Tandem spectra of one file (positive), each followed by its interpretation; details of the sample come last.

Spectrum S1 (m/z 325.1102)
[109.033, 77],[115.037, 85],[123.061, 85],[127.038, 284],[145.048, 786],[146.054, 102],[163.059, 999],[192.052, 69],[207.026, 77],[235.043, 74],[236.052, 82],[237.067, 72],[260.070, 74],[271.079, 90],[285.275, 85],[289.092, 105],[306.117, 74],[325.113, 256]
Tentative composition C12H21O10+. Estimated probability 0.83. RT 20 s.
Annotated peaks: 115.037 C5H7O3+; 127.038 C6H7O3+; 145.048 C6H9O4+; 163.059 C6H11O5+; 207.026 C10H7O5+; 235.043 C8H11O8+; 271.079 C12H15O7+; 289.092 C12H17O8+; 325.113 C12H21O10+ precursor

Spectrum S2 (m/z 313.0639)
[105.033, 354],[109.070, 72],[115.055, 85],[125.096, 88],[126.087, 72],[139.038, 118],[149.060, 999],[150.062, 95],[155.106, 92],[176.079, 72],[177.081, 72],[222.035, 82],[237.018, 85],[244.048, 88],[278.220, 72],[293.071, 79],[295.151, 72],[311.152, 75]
Tentative composition C16H13N2O3S+. Estimated probability 0.59. RT 121 s.
Annotated peaks: 105.033 C7H5O+; 115.055 C9H7+; 139.038 C7H7O3+; 149.060 C9H9O2+; 222.035 C14H8NS+

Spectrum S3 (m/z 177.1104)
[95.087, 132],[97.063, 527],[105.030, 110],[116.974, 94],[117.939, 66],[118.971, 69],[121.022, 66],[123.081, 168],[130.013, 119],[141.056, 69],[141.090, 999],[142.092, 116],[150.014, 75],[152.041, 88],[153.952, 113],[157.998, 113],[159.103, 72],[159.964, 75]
Tentative composition C8H17O4+. Estimated probability 0.59. RT 61 s.
Annotated peaks: 97.063 C6H9O+; 123.081 C8H11O+; 141.090 C8H13O2+

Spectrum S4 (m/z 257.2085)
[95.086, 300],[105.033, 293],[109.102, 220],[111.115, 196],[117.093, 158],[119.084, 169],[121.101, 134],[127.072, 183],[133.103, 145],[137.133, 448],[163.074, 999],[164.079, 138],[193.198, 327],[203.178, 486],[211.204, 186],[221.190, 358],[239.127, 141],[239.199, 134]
Tentative composition C15H29O3+. This ion alone may not settle the call. RT 335 s.

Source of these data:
Species: Homo sapiens
MS platform: maXis
Material: skin swab
Dataset: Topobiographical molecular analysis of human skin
